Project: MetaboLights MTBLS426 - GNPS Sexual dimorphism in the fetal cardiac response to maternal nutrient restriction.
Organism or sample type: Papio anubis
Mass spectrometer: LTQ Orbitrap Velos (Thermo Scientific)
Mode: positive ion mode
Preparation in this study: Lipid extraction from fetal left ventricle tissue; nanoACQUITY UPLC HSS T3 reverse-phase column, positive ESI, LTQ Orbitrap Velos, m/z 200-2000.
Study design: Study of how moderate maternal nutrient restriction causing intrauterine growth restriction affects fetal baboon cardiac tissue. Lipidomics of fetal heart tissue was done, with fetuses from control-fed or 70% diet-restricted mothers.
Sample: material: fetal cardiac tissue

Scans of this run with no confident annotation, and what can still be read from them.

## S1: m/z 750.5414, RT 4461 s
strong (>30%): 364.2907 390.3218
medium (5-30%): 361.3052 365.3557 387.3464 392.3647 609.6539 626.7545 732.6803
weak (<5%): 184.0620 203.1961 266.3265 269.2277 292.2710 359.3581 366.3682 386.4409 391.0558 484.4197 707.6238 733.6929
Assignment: The ion is C43H77NO7P+. A better scan would help confirm this.

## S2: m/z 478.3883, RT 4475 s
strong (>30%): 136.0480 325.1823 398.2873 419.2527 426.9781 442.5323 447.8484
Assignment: Ion formula probably C29H52NO4+.

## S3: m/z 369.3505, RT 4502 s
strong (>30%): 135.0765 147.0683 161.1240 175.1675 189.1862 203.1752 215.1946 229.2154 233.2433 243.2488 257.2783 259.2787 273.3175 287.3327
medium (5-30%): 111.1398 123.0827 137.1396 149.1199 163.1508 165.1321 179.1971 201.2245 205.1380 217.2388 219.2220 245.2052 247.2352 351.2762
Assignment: The ion is C27H45+. A better scan would help confirm this. Much of the strong signal is not assigned to this ion.

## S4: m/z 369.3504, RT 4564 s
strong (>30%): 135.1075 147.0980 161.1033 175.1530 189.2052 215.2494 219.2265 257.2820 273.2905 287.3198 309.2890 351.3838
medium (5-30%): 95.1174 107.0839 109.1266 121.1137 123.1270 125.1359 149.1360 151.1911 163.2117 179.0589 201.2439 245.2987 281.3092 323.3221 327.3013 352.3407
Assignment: The ion is C27H45+. A better scan would help confirm this. Much of the strong signal is not assigned to this ion.

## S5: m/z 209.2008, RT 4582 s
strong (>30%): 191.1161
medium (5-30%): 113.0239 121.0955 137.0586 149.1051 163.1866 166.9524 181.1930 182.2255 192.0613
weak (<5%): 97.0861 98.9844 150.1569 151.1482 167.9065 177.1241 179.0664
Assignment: The ion is C13H25N2+. A better scan would help confirm this. Much of the strong signal is not assigned to this ion.

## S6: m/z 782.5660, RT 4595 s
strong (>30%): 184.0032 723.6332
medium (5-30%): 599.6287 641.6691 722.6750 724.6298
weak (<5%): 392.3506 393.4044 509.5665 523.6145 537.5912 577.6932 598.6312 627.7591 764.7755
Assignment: Ion formula probably C44H81NO8P+. A better scan would help confirm this. Much of the strong signal is not assigned to this ion.

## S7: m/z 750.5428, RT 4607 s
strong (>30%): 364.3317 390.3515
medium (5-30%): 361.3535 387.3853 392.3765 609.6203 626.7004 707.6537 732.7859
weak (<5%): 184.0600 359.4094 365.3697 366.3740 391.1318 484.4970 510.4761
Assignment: The ion is C43H77NO7P+. A better scan would help confirm this.

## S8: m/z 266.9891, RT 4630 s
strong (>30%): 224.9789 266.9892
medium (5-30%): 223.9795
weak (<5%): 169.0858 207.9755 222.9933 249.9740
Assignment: Likely inorganic or metal-containing ion. Estimated probability 0.80.

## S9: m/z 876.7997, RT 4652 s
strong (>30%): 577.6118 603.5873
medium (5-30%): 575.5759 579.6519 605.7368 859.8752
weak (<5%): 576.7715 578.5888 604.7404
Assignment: The ion is C55H106NO6+. A better scan would help confirm this.

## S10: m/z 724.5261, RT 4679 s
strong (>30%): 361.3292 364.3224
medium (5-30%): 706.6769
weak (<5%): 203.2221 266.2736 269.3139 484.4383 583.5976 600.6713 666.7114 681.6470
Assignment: The ion is C41H75NO7P+. A better scan would help confirm this. Estimated probability 0.98.
Peak assignments: m/z 364.3224 C23H42NO2+; m/z 361.3292 C21H45O4+

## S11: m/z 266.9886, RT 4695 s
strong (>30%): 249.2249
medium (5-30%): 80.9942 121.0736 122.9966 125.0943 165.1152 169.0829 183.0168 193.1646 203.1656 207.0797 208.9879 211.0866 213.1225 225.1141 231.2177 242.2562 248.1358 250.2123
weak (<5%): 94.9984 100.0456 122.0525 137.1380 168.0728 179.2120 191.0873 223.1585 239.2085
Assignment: Likely inorganic or metal-containing ion. A better scan would help confirm this. Estimated probability 0.78.

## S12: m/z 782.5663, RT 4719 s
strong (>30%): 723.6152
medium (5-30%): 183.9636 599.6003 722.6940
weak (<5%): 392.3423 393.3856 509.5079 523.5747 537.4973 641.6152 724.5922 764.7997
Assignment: The ion is C42H82NNaO8P+. A better scan would help confirm this. Much of the strong signal is not assigned to this ion.

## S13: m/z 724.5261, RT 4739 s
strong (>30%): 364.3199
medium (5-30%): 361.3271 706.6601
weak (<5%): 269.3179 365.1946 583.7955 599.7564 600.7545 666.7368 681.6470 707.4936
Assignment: The ion is C41H75NO7P+. A better scan would help confirm this. Estimated probability 0.98.
Peak assignments: m/z 364.3199 C23H42NO2+

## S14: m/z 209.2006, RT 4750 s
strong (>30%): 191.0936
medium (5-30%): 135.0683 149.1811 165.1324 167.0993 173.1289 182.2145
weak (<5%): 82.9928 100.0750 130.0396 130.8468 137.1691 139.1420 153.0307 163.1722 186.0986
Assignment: The ion is C13H25N2+. A better scan would help confirm this. Much of the strong signal is not assigned to this ion.

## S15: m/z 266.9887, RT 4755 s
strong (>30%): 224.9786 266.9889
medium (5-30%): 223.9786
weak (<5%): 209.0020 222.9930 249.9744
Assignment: Likely inorganic or metal-containing ion. Estimated probability 0.80.

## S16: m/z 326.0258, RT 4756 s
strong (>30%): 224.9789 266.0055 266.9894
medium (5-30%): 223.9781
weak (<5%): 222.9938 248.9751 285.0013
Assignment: Losses from the precursor: C2H4O2 to 266.0055. Candidate ion formulas, none certain: C12H12N3O4S2+, score 0.74. If right, neutral C12H11N3O4S2, [M+H]+. Assuming C12H12N3O4S2+: assigned ions: 266.9894 C10H7N2O3S2+, 266.0055 C10H8N3O2S2+, 224.9789 C8H5N2O2S2+, 223.9781 C4H6N3O4S2+.

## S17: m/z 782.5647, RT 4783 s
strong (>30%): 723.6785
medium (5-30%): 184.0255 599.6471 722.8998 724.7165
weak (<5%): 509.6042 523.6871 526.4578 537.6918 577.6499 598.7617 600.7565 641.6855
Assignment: Ion formula probably C44H81NO8P+. A better scan would help confirm this. Much of the strong signal is not assigned to this ion.

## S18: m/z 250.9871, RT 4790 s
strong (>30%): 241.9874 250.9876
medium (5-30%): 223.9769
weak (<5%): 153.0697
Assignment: Likely inorganic or metal-containing ion. Estimated probability 0.80.

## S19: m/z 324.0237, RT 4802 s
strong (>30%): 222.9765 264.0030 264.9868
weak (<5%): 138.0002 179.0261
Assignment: Losses from the precursor: C2H4O2 to 264.0030. Candidate ion formulas, none certain: C15H9ClF2NO3+, score 0.81. If right, neutral C15H8ClF2NO3, [M+H]+. Assuming C15H9ClF2NO3+: fragments: 264.9868 C13H4ClF2O2+, 264.0030 C13H5ClF2NO+.
